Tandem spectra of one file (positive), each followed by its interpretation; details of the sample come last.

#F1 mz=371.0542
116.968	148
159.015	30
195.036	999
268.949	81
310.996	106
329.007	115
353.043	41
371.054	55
Reads as metal adduct ion. Estimated probability 0.78. Observed at 2057 s.

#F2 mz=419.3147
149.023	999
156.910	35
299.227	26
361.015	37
C26H43O4+; most likely C26H42O4 as [M+H]+. No structure assigned. Class: Benzene and substituted derivatives. Estimated probability 0.77. Observed at 2313 s.
Ranked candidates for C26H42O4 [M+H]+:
Diisononyl phthalate, CC(C)CCCCCCOC(=O)c1ccccc1C(=O)OCCCCCCC(C)C: 0.27
Octyl decyl phthalate, CCCCCCCCCCOC(=O)c1ccccc1C(=O)OCCCCCCCC: 0.05
2-O-(5-methylhexyl) 1-O-undecyl benzene-1,2-dicarboxylate, CCCCCCCCCCCOC(=O)c1ccccc1C(=O)OCCCCC(C)C: 0.04
Dinonyl phthalate, CCCCCCCCCOC(=O)c1ccccc1C(=O)OCCCCCCCCC: 0.04
1-O-dodecyl 2-O-(4-methylpentyl) benzene-1,2-dicarboxylate, CCCCCCCCCCCCOC(=O)c1ccccc1C(=O)OCCCC(C)C: 0.04
none of these: 0.56
Peak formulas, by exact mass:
149.023 C8H5O3+

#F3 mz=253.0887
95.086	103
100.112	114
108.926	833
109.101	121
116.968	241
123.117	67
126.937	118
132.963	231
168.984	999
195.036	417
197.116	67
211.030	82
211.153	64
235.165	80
Low-mass fragments fit 123.117 C9H15+, 109.101 C8H13+, 95.086 C7H11+. Observed at 2375 s.

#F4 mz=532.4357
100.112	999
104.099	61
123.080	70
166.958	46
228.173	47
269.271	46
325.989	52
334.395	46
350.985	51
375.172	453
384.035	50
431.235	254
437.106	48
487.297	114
Best ion formula, uncertain: C33H58NO4+. A better scan would help confirm this. Estimated probability 0.70. Observed at 2271 s.
Peak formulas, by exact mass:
228.173 C16H22N+
123.080 C8H11O+
100.112 C6H14N+

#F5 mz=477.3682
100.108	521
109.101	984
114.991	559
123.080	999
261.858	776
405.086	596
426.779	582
Best ion formula, uncertain: C28H49N2O4+. A better scan would help confirm this. Estimated probability 0.88. Observed at 2076 s.
Peak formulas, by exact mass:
123.080 C8H11O+
114.991 C3HNO4+•
109.101 C8H13+

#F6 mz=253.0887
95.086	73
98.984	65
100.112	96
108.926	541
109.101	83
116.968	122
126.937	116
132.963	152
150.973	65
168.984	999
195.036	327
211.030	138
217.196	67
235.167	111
Low-mass fragments fit 109.101 C8H13+, 95.086 C7H11+. Observed at 2121 s.

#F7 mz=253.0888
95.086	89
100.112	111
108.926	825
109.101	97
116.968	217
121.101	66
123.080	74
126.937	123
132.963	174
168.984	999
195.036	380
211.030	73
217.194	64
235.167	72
Low-mass fragments fit 123.080 C8H11O+, 121.101 C9H13+, 109.101 C8H13+, 95.086 C7H11+. Observed at 2056 s.

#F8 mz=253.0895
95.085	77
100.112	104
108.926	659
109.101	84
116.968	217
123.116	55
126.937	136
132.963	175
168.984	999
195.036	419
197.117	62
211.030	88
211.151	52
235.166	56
Low-mass fragments fit 123.116 C9H15+, 109.101 C8H13+, 95.085 C7H11+. Observed at 2245 s.

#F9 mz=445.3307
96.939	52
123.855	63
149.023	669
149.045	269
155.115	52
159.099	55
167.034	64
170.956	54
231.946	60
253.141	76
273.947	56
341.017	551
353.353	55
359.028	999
Reads as siloxane background ion. Estimated probability 0.95. Observed at 2367 s.

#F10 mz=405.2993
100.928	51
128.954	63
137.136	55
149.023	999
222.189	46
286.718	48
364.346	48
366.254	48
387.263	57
Ranked ion formulas (unconfirmed): C25H41O4+ (score 0.49, explains 43%). Observed at 1965 s.

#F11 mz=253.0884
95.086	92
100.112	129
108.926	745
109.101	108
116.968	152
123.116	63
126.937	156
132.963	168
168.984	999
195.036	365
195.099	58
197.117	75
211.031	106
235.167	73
Low-mass fragments fit 123.116 C9H15+, 109.101 C8H13+, 95.086 C7H11+. Observed at 2310 s.

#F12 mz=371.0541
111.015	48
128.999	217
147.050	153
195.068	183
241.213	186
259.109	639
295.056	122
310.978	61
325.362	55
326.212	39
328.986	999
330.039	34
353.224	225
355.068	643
Reads as metal adduct ion. A better scan would help confirm this. Estimated probability 0.76. Observed at 1992 s.

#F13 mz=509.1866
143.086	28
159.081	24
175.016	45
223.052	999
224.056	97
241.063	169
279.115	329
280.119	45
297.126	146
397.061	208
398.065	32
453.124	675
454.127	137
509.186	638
Reads as metal adduct ion. Estimated probability 0.66. Observed at 2017 s.

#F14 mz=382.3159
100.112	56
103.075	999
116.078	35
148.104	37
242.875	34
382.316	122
Low-mass fragments fit 103.075 C5H11O2+, 100.112 C6H14N+. Observed at 1974 s.

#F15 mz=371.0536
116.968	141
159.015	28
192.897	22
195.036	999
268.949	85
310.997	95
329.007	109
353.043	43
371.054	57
Reads as metal adduct ion. Estimated probability 0.78. Observed at 2183 s.

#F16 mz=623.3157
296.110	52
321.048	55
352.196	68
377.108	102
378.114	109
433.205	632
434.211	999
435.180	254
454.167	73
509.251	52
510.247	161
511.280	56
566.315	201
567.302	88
Best ion formula, uncertain: C33H51O7P2+. The selected precursor is its M+2 isotope peak. Observed at 2005 s.

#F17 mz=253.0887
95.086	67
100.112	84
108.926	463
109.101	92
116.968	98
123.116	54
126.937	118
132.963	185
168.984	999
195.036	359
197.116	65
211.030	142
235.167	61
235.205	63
Low-mass fragments fit 109.101 C8H13+, 95.086 C7H11+. Observed at 1990 s.

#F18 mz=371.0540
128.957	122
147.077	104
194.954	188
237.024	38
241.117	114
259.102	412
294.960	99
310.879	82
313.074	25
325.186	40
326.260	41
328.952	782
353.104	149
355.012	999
Reads as metal adduct ion. A better scan would help confirm this. Estimated probability 0.76. Observed at 2120 s.

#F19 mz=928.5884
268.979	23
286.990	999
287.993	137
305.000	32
Best ion formula, uncertain: C49H87NO13P+. A better scan would help confirm this. Estimated probability 0.70. Observed at 2349 s.

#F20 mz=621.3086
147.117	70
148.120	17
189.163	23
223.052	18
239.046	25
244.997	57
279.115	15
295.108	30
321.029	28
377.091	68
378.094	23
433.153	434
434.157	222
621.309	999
C33H51O7P2+; most likely C33H50O7P2 as [M+H]+. No structure assigned. A better scan would help confirm this. Estimated probability 0.86. Observed at 2065 s.
Ranked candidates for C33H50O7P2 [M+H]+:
CC(C)(C)c1ccc(OP2OCC3(CO2)COP(=O)(Oc2ccc(C(C)(C)C)cc2C(C)(C)C)OC3)c(C(C)(C)C)c1: 0.29
CC(C)(C)c1ccc(OP2(=O)OCC3(CO2)COP(=O)(c2ccc(C(C)(C)C)cc2C(C)(C)C)OC3)c(C(C)(C)C)c1 (in silico): 0.03
none of these: 0.68
Peak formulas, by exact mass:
621.309 precursor
433.153 C19H31O7P2+
377.091 C15H23O7P2+
321.029 C11H15O7P2+
295.108 C15H20O4P+
244.997 C5H11O7P2+
239.046 C11H12O4P+
223.052 C11H12O3P+
189.163 C14H21+
147.117 C11H15+

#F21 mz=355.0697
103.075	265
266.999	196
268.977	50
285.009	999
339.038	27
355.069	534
Reads as siloxane background ion. Estimated probability 0.95. Observed at 2259 s.

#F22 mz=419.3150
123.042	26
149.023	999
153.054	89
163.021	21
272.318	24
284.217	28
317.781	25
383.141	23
C26H43O4+; most likely C26H42O4 as [M+H]+. No structure assigned. Class: Benzene and substituted derivatives. Estimated probability 0.77. Observed at 2045 s.
Ranked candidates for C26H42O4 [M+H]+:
Diisononyl phthalate, CC(C)CCCCCCOC(=O)c1ccccc1C(=O)OCCCCCCC(C)C: 0.29
Octyl decyl phthalate, CCCCCCCCCCOC(=O)c1ccccc1C(=O)OCCCCCCCC: 0.05
Dinonyl phthalate, CCCCCCCCCOC(=O)c1ccccc1C(=O)OCCCCCCCCC: 0.04
none of these: 0.62
Peak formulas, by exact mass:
153.054 C8H9O3+
149.023 C8H5O3+

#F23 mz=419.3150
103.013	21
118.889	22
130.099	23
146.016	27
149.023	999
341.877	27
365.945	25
C26H43O4+; most likely C26H42O4 as [M+H]+. No structure assigned. Class: Benzene and substituted derivatives. Estimated probability 0.86. Observed at 2378 s.
Ranked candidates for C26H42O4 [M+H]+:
Diisononyl phthalate, CC(C)CCCCCCOC(=O)c1ccccc1C(=O)OCCCCCCC(C)C: 0.29
Octyl decyl phthalate, CCCCCCCCCCOC(=O)c1ccccc1C(=O)OCCCCCCCC: 0.04
none of these: 0.67
Peak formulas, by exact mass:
149.023 C8H5O3+

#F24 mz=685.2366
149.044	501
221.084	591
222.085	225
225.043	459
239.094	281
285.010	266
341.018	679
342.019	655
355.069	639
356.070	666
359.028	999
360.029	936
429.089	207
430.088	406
Low-mass fragments fit 149.044 C5H9O5+. Observed at 2345 s.

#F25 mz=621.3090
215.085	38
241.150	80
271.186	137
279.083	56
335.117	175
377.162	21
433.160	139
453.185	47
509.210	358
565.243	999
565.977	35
The ion is C33H51O7P2+. A better scan would help confirm this. Observed at 2082 s.

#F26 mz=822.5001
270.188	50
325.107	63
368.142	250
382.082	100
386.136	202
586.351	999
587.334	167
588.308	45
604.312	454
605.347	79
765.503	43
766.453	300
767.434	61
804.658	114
C48H69N3NaO7+; most likely C48H69N3O7 as [M+Na]+. No structure assigned. A better scan would help confirm this. Estimated probability 0.83. Observed at 2318 s.
Ranked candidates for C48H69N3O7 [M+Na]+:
CC(C)(C)c1cc(Cn2c(=O)n(Cc3cc(C(C)(C)C)c(O)c(C(C)(C)C)c3)c(=O)n(Cc3cc(C(C)(C)C)c(O)c(C(C)(C)CO)c3)c2=O)cc(C(C)(C)C)c1O (in silico): 0.05
CC(C)(C)c1cc(Cn2c(=O)n(Cc3cc(C(C)(C)C)c(O)c(C(C)(C)C)c3)c(=O)n(C(O)c3cc(C(C)(C)C)c(O)c(C(C)(C)C)c3)c2=O)cc(C(C)(C)C)c1O (in silico): 0.03
CC(C)(C)c1cc(Cn2c(=O)n(Cc3cc(C(C)(C)C)c(O)c(C(C)(C)C)c3)c(=O)n(Cc3cc(C(C)(C)C)c(O)c(C(C)(C)C)c3O)c2=O)cc(C(C)(C)C)c1O (in silico): 0.03
none of these: 0.89
Peak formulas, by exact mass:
325.107 C19H17O5+

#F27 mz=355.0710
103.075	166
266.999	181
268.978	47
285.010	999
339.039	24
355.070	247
Reads as siloxane background ion. Estimated probability 0.95. Observed at 2089 s.

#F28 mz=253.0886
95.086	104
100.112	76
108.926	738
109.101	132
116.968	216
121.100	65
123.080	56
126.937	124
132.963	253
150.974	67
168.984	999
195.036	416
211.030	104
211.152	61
Low-mass fragments fit 109.101 C8H13+, 95.086 C7H11+. Observed at 2181 s.

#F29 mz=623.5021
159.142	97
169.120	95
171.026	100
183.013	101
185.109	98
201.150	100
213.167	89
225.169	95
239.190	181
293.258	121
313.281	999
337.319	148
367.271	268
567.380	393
The ion is C41H67O4+. A better scan would help confirm this. Some main peaks are unassigned, so the spectrum may be mixed. Observed at 2356 s.

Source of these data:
Source: Mus musculus
Instrument: LTQ Orbitrap Velos Pro
Time: 1 days
Material: lung
Method: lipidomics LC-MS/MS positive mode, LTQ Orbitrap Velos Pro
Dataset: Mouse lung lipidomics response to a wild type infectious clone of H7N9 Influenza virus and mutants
